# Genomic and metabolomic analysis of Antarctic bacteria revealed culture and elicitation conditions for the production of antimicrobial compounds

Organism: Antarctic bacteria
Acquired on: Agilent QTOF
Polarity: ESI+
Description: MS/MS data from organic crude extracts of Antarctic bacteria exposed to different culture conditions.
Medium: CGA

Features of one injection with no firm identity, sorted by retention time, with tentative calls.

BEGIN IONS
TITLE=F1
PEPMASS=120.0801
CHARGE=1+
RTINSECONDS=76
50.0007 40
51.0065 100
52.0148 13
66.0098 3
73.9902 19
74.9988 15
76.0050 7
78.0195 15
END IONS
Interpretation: Best ion formula, uncertain: C8H10N+. A better scan would help confirm this. Much of the strong signal is not assigned to this ion.

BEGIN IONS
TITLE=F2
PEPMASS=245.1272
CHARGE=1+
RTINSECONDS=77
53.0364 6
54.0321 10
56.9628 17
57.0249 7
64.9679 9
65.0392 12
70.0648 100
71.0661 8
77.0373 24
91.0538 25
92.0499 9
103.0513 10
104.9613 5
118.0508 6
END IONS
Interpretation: Tentatively cyclo(L-Phe-D-Pro), O=C1NC(Cc2ccccc2)C(=O)N2CCCC12 or a related isomer (C14H16N2O2, [M+H]+).
Structure candidates for C14H16N2O2 [M+H]+, most likely first: cyclo(L-Phe-D-Pro), O=C1NC(Cc2ccccc2)C(=O)N2CCCC12, p=0.68; none of these, p=0.32
Annotated peaks: 54.0321 C3H4N+; 65.0392 C5H5+; 70.0648 C4H8N+; 77.0373 C6H5+; 91.0538 C7H7+; 92.0499 C6H6N+; 103.0513 C3H7N2O2+

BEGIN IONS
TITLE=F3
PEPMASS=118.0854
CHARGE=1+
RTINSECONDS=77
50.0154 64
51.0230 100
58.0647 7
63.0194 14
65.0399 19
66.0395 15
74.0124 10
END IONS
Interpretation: Best ion formula, uncertain: C5H12NO2+. Class: Carboxylic acids and derivatives.
Annotated peaks: 51.0230 C4H3+ loss of CH9NO2; 58.0647 C3H8N+ loss of C2H4O2; 65.0399 C5H5+ loss of 2 H2O + NH3

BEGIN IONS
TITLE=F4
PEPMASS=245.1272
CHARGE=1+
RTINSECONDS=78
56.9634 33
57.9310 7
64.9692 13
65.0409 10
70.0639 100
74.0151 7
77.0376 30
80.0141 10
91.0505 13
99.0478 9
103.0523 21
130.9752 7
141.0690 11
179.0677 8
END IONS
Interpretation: Tentatively cyclo(L-Phe-D-Pro), O=C1NC(Cc2ccccc2)C(=O)N2CCCC12 or a related isomer (C14H16N2O2, [M+H]+).
Structure candidates for C14H16N2O2 [M+H]+, most likely first: cyclo(L-Phe-D-Pro), O=C1NC(Cc2ccccc2)C(=O)N2CCCC12, p=0.65; none of these, p=0.35
Annotated peaks: 70.0639 C4H8N+; 77.0376 C6H5+; 80.0141 C4H2NO+; 91.0505 C2H7N2O2+; 103.0523 C8H7+; 141.0690 C11H9+

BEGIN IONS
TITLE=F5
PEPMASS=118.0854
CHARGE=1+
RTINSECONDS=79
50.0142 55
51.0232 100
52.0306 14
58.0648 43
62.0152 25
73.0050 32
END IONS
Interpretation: Best ion formula, uncertain: C5H12NO2+.
Annotated peaks: 51.0232 C4H3+ loss of CH9NO2; 58.0648 C3H8N+ loss of C2H4O2

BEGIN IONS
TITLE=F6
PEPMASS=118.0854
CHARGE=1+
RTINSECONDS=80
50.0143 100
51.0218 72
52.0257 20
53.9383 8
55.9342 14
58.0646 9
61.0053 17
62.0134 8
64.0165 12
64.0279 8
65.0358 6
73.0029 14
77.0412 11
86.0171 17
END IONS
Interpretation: The ion is C5H12NO2+. A better scan would help confirm this.
Annotated peaks: 51.0218 C4H3+ loss of CH9NO2; 58.0646 C3H8N+ loss of C2H4O2

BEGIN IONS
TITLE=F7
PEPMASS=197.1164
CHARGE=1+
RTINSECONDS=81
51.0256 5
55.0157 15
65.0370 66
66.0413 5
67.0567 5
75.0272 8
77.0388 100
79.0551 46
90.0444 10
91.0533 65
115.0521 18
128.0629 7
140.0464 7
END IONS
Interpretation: Ion C11H17O3+, likely [M+H]+ of C11H16O3; structure open.
Annotated peaks: 65.0370 C5H5+; 77.0388 C6H5+; 79.0551 C6H7+; 91.0533 C7H7+

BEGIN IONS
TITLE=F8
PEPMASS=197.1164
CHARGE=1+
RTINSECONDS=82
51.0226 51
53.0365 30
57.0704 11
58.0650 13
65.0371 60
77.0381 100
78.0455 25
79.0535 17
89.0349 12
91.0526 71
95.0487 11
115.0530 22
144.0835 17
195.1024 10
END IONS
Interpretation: Ion C11H17O3+, likely [M+H]+ of C11H16O3; structure open.
Annotated peaks: 51.0226 C4H3+; 57.0704 C4H9+; 65.0371 C5H5+; 77.0381 C6H5+; 79.0535 C6H7+; 91.0526 C7H7+; 95.0487 C6H7O+; 115.0530 C9H7+ loss of C2H10O3

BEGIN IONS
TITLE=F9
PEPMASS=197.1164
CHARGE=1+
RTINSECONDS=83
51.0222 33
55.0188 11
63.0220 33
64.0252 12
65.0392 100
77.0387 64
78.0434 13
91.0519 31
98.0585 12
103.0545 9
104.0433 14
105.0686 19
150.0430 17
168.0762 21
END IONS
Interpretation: Ion C11H17O3+, likely [M+H]+ of C11H16O3; structure open.
Annotated peaks: 51.0222 C4H3+; 55.0188 C3H3O+; 63.0220 C5H3+; 65.0392 C5H5+; 77.0387 C6H5+; 103.0545 C8H7+ loss of C3H10O3; 105.0686 C8H9+ loss of C3H8O3

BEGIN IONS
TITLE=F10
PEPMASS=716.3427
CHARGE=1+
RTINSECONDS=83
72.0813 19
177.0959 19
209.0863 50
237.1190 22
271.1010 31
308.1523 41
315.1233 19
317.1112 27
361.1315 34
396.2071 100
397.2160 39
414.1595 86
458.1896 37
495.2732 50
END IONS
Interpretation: Fragments with one fitting formula: 72.0813 C4H10N+. No confident formula. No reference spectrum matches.

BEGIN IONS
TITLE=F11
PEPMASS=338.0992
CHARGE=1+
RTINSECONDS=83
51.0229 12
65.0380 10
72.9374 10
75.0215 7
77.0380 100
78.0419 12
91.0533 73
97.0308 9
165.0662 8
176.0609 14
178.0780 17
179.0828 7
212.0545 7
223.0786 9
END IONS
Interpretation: Fragments with one fitting formula: 51.0229 C4H3+. No confident formula. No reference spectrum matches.

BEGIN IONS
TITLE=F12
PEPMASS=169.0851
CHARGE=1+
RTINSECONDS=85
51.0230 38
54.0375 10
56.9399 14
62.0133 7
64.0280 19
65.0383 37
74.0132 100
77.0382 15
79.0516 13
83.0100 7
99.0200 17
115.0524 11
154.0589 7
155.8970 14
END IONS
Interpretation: Ion C9H13O3+, likely [M+H]+ of C9H12O3; structure open. Much of the strong signal is not assigned to this ion.

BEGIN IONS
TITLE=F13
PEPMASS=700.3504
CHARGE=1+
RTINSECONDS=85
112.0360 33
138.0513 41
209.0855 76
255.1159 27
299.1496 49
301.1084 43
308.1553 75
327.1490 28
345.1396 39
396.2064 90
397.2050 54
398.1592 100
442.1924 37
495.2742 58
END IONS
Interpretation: No confident formula. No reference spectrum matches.

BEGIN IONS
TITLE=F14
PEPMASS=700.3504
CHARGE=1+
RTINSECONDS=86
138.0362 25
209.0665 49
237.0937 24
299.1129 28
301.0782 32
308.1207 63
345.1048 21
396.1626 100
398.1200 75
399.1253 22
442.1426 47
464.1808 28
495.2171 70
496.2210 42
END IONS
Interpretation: Formula candidates: C38H54NO9S+ (100% of fragment height). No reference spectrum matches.

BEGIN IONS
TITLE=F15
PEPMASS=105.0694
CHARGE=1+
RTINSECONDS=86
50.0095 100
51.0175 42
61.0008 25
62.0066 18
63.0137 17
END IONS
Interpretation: The ion is C8H9+. Much of the strong signal is not assigned to this ion.

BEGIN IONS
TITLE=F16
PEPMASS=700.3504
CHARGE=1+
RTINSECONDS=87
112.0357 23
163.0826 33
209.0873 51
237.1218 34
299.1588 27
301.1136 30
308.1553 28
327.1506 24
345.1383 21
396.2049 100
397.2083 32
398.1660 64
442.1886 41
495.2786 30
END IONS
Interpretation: No confident formula. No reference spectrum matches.

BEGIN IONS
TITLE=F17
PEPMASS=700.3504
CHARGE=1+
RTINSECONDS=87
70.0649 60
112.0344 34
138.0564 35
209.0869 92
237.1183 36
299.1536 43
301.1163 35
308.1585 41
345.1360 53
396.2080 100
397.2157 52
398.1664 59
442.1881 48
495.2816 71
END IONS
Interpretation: Fragments with one fitting formula: 70.0649 C4H8N+. No confident formula. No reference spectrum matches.

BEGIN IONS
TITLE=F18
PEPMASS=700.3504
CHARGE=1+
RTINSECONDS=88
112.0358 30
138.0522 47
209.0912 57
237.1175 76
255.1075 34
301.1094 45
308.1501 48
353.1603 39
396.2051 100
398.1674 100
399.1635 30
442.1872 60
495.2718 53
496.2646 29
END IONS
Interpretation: No confident formula. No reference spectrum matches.

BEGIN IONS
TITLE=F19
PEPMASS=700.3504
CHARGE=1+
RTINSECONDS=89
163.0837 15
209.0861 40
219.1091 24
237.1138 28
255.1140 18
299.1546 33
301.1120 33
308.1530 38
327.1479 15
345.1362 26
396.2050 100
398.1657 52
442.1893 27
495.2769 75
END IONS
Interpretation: Formula candidates: C38H54NO9S+ (100% of fragment height). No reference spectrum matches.

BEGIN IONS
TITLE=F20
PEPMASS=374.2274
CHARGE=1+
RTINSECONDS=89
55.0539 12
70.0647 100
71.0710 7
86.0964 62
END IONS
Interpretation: Fragments with one fitting formula: 86.0964 C5H12N+, 70.0647 C4H8N+, 55.0539 C4H7+. Formula candidates: C17H32N3O6+ (69% of fragment height); C22H32NO4+ (69% of fragment height). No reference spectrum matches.

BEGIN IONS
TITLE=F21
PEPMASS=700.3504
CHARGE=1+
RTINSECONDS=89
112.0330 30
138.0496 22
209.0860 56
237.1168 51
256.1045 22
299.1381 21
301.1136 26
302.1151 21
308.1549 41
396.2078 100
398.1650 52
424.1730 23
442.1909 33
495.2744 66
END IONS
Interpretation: Formula candidates: C38H54NO9S+ (100% of fragment height). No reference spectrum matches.

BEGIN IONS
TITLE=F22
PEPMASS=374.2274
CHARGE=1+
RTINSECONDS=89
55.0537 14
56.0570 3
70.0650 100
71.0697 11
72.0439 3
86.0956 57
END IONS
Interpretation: Fragments with one fitting formula: 86.0956 C5H12N+, 70.0650 C4H8N+, 55.0537 C4H7+. Formula candidates: C17H32N3O6+ (76% of fragment height); C22H32NO4+ (76% of fragment height). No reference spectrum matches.

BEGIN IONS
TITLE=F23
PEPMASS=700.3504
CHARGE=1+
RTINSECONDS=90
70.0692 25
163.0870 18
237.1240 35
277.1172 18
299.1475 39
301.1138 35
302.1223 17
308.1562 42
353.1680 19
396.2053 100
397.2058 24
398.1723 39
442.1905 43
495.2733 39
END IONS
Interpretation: No confident formula. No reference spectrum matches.

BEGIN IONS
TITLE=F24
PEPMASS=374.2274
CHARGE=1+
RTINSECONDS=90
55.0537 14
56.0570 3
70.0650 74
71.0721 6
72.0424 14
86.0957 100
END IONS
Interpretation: Fragments with one fitting formula: 86.0957 C5H12N+, 70.0650 C4H8N+, 55.0537 C4H7+. Formula candidates: C17H32N3O6+ (67% of fragment height). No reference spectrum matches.

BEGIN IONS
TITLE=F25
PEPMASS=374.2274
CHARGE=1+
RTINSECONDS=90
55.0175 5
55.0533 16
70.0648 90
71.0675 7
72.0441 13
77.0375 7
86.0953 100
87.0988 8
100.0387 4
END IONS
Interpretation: Fragments with one fitting formula: 86.0953 C5H12N+, 72.0441 C3H6NO+, 70.0648 C4H8N+, 55.0533 C4H7+. Formula candidates: C17H32N3O6+ (81% of fragment height). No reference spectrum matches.

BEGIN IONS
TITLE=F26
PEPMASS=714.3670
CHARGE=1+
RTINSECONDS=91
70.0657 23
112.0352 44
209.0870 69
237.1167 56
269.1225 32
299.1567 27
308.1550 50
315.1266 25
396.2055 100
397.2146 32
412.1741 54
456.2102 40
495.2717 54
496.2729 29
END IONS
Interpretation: Fragments with one fitting formula: 70.0657 C4H8N+. No confident formula. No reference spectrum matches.

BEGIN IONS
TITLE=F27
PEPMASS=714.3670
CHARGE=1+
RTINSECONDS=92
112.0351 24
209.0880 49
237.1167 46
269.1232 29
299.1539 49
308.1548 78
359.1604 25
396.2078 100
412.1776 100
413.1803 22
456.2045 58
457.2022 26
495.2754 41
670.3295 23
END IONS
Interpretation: No confident formula. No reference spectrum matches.

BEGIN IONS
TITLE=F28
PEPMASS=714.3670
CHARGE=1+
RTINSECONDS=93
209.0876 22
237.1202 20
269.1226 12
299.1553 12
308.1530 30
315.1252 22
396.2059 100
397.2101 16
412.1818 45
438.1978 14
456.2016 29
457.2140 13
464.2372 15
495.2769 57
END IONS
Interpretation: No confident formula. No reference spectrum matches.

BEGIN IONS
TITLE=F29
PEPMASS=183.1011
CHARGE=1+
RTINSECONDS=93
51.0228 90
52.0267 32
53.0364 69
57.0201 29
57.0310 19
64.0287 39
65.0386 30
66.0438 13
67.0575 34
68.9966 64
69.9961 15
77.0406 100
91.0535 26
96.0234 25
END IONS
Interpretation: The ion is C10H15O3+. A better scan would help confirm this. Much of the strong signal is not assigned to this ion.
